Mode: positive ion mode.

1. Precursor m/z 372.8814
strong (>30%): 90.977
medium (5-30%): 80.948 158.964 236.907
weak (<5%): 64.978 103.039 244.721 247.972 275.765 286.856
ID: Likely inorganic or metal-containing ion. Observed at 4.0 min.

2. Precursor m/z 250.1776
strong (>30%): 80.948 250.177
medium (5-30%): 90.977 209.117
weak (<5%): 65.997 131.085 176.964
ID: Composition C13H25NNaO2+; not identified further. This ion alone may not settle the call. Observed at 3.9 min.

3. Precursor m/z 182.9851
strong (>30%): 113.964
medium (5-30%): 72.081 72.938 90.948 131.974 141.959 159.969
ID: Likely inorganic or metal-containing ion. Observed at 3.8 min.

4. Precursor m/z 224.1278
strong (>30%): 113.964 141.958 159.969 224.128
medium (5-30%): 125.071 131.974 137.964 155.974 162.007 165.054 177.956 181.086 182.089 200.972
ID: Best ion formula, uncertain: C12H18NO3+. The call may need more than this one scan. Some main peaks are unassigned, so the spectrum may be mixed. Observed at 3.9 min.

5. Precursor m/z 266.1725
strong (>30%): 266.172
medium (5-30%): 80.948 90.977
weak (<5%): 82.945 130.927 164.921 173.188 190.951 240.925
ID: Composition C13H25NNaO3+; not identified further. This ion alone may not settle the call. Observed at 3.8 min.

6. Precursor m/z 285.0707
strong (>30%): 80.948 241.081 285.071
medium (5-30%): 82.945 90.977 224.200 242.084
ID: Likely inorganic or metal-containing ion. A better scan would help confirm this. Observed at 3.9 min.

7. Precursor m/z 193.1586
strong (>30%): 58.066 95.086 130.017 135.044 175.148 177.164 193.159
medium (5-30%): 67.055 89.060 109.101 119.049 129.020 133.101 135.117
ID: Composition C13H21O+; not identified further. Possibly formed in the source. Some main peaks are unassigned, so the spectrum may be mixed. Observed at 4.1 min.

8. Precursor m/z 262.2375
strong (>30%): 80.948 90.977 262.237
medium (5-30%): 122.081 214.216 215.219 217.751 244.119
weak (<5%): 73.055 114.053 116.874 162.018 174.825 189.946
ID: Best ion formula, uncertain: C14H32NO3+. A better scan would help confirm this. Observed at 3.9 min.

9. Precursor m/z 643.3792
strong (>30%): 76.040 [C2H6NO2+] 339.268 [C24H35O+] 414.300 [C26H40NO3+] 432.310 [C26H42NO4+]
medium (5-30%): 85.065 [C5H9O+] 121.101 [C9H13+] 141.018 [C6H5O4+] 161.133 [C12H17+] 175.148 [C13H19+] 229.158 [C16H21O+] 321.257 [C24H33+] 415.304 433.314 450.321 [C26H44NO5+]
ID: Tentatively Glycochenodeoxycholic acid 3-glucuronide, CC(CCC(=O)NCC(=O)O)C1CCC2C3C(O)CC4CC(OC5OC(C(=O)O)C(O)C(O)C5O)CCC4(C)C3CCC12C or a related isomer (C32H51NO11, [M+NH4]+). Class: Steroids and steroid derivatives. Observed at 3.9 min.
Candidates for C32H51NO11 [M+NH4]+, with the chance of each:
Glycochenodeoxycholic acid 3-glucuronide, CC(CCC(=O)NCC(=O)O)C1CCC2C3C(O)CC4CC(OC5OC(C(=O)O)C(O)C(O)C5O)CCC4(C)C3CCC12C, p=0.33
something else, p=0.67

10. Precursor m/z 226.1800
strong (>30%): 90.977 180.175 [C12H22N+ (loss of CH2O2)] 226.180 [C13H24NO2+ precursor]
medium (5-30%): 69.071 [C5H9+] 81.070 [C6H9+] 83.086 [C6H11+] 95.086 [C7H11+] 97.102 [C7H13+] 107.086 [C8H11+] 121.101 [C9H13+] 163.148 [C12H19+ (loss of CH5NO2)] 181.159 [C12H21O+ (loss of CH3NO)] 208.169 [C13H22NO+ (loss of H2O)] 209.154 [C13H21O2+ (loss of NH3)]
ID: Best ion formula, uncertain: C13H24NO2+. Observed at 3.8 min.

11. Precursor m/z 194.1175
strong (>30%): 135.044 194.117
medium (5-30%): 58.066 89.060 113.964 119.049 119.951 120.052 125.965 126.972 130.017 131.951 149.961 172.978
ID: Composition C11H16NO2+; not identified further. A better scan would help confirm this. Observed at 4.0 min.

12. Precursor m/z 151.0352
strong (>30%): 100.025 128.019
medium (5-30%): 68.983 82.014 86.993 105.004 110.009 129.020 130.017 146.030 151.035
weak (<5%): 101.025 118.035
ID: Reads as magnesium adduct ion (MgC5H7N2O2+). Observed at 4.0 min.

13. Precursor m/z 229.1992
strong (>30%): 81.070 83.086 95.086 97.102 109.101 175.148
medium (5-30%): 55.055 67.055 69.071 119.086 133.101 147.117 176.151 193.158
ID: Composition C13H26NO2+; not identified further. Class: Fatty Acyls. What was isolated is the M+1 isotope of that ion. Observed at 4.0 min.

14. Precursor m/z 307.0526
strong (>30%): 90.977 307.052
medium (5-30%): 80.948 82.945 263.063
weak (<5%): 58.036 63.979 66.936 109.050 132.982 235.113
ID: Mass differences fit CO2 to 263.063. Fragments with one fitting formula: 109.050 C3H9O4+. Observed at 3.9 min.

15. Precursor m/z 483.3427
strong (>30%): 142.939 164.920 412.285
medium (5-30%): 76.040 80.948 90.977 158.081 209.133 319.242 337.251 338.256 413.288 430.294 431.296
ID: Composition C26H47N2O6+; not identified further. Some main peaks are unassigned, so the spectrum may be mixed. Observed at 3.9 min.

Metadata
Organism: Homo sapiens
Instrument: Q Exactive
Material: blood plasma
Dataset: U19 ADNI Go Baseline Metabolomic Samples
Keywords: plasma
MassIVE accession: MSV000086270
